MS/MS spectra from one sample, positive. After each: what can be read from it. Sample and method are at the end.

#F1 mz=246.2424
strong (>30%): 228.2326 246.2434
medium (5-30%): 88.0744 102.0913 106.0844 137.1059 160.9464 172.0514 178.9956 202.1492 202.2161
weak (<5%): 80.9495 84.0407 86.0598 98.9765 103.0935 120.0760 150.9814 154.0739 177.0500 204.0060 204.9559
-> C14H32NO2+; most likely C14H31NO2 as [M+H]+. No structure assigned. A better scan would help confirm this. It comes off at 219 s.
Peaks:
  86.0598: C4H8NO+ loss of C10H24O
  102.0913: C5H12NO+ loss of C9H20O
  202.2161: C12H28NO+ loss of C2H4O
  228.2326: C14H30NO+ loss of H2O
  246.2434: C14H32NO2+ precursor
Candidates, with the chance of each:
  2-[decyl(2-hydroxyethyl)amino]ethanol, CCCCCCCCCCN(CCO)CCO as [M+H]+ 0.35
  Myristic acid, CCCCCCCCCCCCCC(=O)O as [M+NH4]+ 0.18
  other 0.47

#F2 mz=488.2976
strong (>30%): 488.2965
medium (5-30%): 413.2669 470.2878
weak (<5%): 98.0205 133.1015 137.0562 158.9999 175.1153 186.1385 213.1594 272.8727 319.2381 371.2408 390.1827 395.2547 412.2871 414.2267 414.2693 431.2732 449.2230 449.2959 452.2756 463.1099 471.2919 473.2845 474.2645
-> [M+Na]+ of C26H43NO6; probably glycocholic acid, CC(CCC(=O)NCC(=O)O)C1CCC2C3C(O)CC4CC(O)CCC4(C)C3CC(O)C12C or a near isomer. It comes off at 254 s.
Peaks:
  98.0205: C2H5NNaO2+
  133.1015: C10H13+
  395.2547: C24H36NaO3+ loss of C2H7NO3
  413.2669: C24H38NaO4+ loss of C2H5NO2
  414.2267: C22H33NNaO5+ loss of C4H10O
  470.2878: C26H41NNaO5+ loss of H2O
  488.2965: C26H43NNaO6+ precursor
Candidates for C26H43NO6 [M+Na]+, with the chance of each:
  glycocholic acid, CC(CCC(=O)NCC(=O)O)C1CCC2C3C(O)CC4CC(O)CCC4(C)C3CC(O)C12C 0.37
  CC(CCC(=O)NCC(=O)O)C1CCC2C3CC(O)C4CC(O)CCC4(C)C3CC(O)C12C 0.11
  CC(CCC(=O)NCC(=O)O)C1CCC2C3(O)CCC4CC(O)CCC4(C)C3CC(O)C12C 0.05
  other 0.47

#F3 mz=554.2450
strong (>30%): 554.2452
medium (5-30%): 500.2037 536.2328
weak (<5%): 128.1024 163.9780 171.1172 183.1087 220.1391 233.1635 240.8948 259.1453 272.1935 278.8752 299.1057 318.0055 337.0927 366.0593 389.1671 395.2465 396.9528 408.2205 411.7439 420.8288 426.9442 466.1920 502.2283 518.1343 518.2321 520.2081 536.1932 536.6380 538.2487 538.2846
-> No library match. No formula scored well. Mass differences fit H2O to 536.2328. Low-mass fragments fit 171.1172 C13H15+. It comes off at 237 s.

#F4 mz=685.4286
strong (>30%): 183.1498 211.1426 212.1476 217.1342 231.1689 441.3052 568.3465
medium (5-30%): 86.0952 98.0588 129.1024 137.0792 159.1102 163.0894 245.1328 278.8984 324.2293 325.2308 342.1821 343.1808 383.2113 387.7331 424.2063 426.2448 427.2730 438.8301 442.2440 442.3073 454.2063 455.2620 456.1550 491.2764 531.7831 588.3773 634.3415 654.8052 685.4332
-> [M+H]+ of C36H56N6O7; a weak lead is CCC(C)C(NC(=O)C(NC(=O)C1CCCN1C(=O)C(Cc1ccccc1)NC(=O)C1CCCN1)C(C)CC)C(=O)NC(C(=O)O)C(C)C or something close to it. Class: Polypeptides. It comes off at 199 s.
Peaks:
  129.1024: C6H13N2O+
  183.1498: C10H19N2O+
  211.1426: C9H17N5O+•
  217.1342: C13H17N2O+
  245.1328: C19H17+
  342.1821: C19H24N3O3+
  343.1808: C23H23N2O+
  383.2113: C23H29NO4+•
  426.2448: C20H34N4O6+•
  427.2730: C26H37NO4+•
  442.2440: C23H32N5O4+
  454.2063: C23H28N5O5+
  455.2620: C20H35N6O6+
  568.3465: C31H46N5O5+ loss of C5H11NO2
  588.3773: C31H50N5O6+ loss of C5H7NO
  685.4332: C36H57N6O7+ precursor
Candidates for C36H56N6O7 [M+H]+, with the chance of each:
  CCC(C)C(NC(=O)C(NC(=O)C1CCCN1C(=O)C(Cc1ccccc1)NC(=O)C1CCCN1)C(C)CC)C(=O)NC(C(=O)O)C(C)C 0.15
  other 0.85

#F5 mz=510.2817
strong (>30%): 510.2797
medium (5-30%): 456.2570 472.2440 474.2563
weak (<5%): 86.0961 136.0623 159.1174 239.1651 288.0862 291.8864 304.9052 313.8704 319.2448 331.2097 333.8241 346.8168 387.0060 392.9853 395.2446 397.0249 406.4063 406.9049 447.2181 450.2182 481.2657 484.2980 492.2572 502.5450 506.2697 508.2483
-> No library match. No formula scored well. Low-mass fragments fit 159.1174 C12H15+, 86.0961 C5H12N+. Possible markers: 86.0961 (leucine or isoleucine immonium). It comes off at 256 s.

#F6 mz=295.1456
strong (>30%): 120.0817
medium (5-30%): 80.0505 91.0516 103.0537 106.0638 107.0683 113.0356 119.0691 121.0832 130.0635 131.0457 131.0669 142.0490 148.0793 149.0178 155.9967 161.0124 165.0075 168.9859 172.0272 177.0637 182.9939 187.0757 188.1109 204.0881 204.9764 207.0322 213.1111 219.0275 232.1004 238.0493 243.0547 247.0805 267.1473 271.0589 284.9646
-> C18H19N2O2+; most likely C18H18N2O2 as [M+H]+. No structure assigned. A better scan would help confirm this. It comes off at 208 s.
Peaks:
  80.0505: C5H6N+
  103.0537: C8H7+ loss of C10H12N2O2
  120.0817: C8H10N+ loss of C10H9NO2
  187.0757: C12H11O2+ loss of C6H8N2

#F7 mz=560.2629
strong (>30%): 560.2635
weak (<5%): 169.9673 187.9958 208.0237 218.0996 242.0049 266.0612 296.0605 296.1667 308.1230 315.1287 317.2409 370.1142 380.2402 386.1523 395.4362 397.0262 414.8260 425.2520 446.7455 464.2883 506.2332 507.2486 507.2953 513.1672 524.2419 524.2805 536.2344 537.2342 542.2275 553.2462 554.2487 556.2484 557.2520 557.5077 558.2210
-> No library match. No formula scored well. Mass differences fit 2 H2O to 524.2419, 3 H2O to 506.2332. It comes off at 238 s.

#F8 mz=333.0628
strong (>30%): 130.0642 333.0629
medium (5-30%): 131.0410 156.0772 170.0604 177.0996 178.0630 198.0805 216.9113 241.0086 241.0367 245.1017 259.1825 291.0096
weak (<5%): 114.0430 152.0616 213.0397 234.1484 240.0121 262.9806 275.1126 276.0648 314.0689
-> [M+Na]+ of C12H14N4O4S; best candidate, uncertain: Sulfadimethoxine, COc1cc(NS(=O)(=O)c2ccc(N)cc2)nc(OC)n1. Another ion of the same compound would help confirm this. It comes off at 204 s.
Peaks:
  130.0642: C9H8N+
  156.0772: C6H10N3O2+ loss of C6H4NNaO2S
  178.0630: C11H9NNa+ loss of CH5N3O4S
  241.0367: C6H10N4NaO3S+ loss of C6H4O
  245.1017: C10H14N4NaO2+ loss of C2O2S
  333.0629: C12H14N4NaO4S+ precursor

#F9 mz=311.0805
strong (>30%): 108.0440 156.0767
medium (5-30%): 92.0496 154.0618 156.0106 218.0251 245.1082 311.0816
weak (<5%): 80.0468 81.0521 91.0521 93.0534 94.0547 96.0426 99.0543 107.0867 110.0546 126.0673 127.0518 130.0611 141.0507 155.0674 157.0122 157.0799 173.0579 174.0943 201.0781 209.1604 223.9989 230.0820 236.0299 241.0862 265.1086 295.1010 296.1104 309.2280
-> Likely Sulfadimethoxine, COc1cc(NS(=O)(=O)c2ccc(N)cc2)nc(OC)n1 (C12H14N4O4S, [M+H]+). Class: Benzene and substituted derivatives. It comes off at 202 s.
Peaks:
  92.0496: C6H6N+
  108.0440: C6H6NO+
  154.0618: C6H8N3O2+ loss of C6H7NO2S
  156.0106: C6H6NO2S+ loss of C6H9N3O2
  156.0767: C6H10N3O2+ loss of C6H5NO2S
  311.0816: C12H15N4O4S+ precursor
Candidates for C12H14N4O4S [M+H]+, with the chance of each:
  Sulfadimethoxine, COc1cc(NS(=O)(=O)c2ccc(N)cc2)nc(OC)n1 0.77
  sulphamoprine, COc1cc(OC)nc(NS(=O)(=O)c2ccc(N)cc2)n1 0.09
  Sulfadoxine, COc1ncnc(NS(=O)(=O)c2ccc(N)cc2)c1OC 0.05
  other 0.09

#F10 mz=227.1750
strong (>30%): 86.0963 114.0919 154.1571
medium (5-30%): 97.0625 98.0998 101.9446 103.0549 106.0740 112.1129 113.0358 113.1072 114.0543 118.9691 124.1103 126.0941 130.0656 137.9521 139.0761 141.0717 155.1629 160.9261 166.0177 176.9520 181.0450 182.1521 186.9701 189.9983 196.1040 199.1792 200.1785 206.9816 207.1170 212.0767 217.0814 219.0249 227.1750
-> Composition C12H23N2O2+; not identified further. Some main peaks are unassigned, so the spectrum may be mixed. It comes off at 192 s.

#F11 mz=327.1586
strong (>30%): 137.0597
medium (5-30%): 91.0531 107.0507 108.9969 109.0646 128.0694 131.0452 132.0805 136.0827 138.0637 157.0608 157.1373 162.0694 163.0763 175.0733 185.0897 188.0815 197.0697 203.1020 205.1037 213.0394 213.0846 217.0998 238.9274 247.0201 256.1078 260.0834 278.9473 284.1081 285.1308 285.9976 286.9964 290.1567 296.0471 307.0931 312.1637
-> Best ion formula, uncertain: C20H23O4+. Some main peaks are unassigned, so the spectrum may be mixed. It comes off at 185 s.

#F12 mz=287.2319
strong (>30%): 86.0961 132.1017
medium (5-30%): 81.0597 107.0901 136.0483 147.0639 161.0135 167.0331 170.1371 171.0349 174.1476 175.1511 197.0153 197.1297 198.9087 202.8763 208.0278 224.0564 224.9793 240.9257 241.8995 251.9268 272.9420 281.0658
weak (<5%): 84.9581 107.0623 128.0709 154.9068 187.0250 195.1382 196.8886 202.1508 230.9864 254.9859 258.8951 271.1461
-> Best ion formula, uncertain: C15H31N2O3+. It comes off at 196 s.
Peaks:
  86.0961: C5H12N+
  128.0709: C6H10NO2+ loss of C9H21NO
  132.1017: C6H14NO2+ loss of C9H17NO
  195.1382: C12H19O2+ loss of C3H12N2O
Candidates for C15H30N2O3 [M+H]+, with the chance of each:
  CCC(C)C(NC(=O)NC(C)CCCC(C)C)C(=O)O 0.14
  3-methyl-2-(octylcarbamoylamino)pentanoic acid, CCCCCCCCNC(=O)NC(C(=O)O)C(C)CC 0.06
  other 0.80

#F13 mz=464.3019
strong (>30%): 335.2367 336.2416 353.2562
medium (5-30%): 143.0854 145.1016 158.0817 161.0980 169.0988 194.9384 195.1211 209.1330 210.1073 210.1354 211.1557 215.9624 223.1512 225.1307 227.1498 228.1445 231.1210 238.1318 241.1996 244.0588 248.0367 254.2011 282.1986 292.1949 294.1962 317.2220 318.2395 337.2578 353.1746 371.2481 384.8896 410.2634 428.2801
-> Best ion formula, uncertain: C26H42NO6+. It comes off at 230 s.

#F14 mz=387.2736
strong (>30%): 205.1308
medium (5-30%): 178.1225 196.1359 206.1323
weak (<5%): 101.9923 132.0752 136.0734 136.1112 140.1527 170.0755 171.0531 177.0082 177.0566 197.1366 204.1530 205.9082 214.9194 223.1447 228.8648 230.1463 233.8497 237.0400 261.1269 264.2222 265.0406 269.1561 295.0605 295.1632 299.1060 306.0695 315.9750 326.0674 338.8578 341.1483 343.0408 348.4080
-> Best ion formula, uncertain: C20H36N4NaO2+. A better scan would help confirm this. It comes off at 206 s.
Peaks:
  178.1225: C11H16NO+
  205.1308: C10H18N2NaO+ loss of C10H18N2O

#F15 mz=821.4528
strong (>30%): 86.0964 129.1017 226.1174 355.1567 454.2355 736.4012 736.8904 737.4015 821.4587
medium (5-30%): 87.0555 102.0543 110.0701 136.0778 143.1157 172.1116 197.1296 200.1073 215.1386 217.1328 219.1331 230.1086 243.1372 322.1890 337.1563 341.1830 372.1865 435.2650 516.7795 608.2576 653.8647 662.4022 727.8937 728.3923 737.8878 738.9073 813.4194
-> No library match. No formula scored well. Low-mass fragments fit 172.1116 C12H14N+, 102.0543 C4H8NO2+, 87.0555 C3H7N2O+, 86.0964 C5H12N+. Possible markers: 86.0964 (leucine or isoleucine immonium). It comes off at 190 s.

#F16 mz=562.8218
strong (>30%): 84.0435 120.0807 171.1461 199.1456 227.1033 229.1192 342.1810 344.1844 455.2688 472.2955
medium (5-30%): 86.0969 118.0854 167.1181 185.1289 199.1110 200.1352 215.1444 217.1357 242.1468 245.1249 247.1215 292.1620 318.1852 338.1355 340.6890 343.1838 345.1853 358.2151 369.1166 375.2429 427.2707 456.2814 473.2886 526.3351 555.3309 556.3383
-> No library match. No formula scored well. Low-mass fragments fit 167.1181 C9H15N2O+, 120.0807 C8H10N+, 118.0854 C5H12NO2+, 86.0969 C5H12N+, 84.0435 C4H6NO+. Possible markers: 120.0807 (phenylalanine immonium), 86.0969 (leucine or isoleucine immonium), 84.0435 (glutamate or glutamine fragment). It comes off at 186 s.

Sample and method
Source: Veillonella montpellierensis
Acquired on: maXis
Preparation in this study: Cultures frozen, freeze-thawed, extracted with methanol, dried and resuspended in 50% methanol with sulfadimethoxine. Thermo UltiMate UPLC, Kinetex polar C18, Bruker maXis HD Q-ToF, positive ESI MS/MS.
Extract: methanol
Material: bacterial culture
Strain: Veillonella montpellierensis DNF00314
Time: 72 h anaerobic incubation
Medium: fecal culture medium with bile salts
Method: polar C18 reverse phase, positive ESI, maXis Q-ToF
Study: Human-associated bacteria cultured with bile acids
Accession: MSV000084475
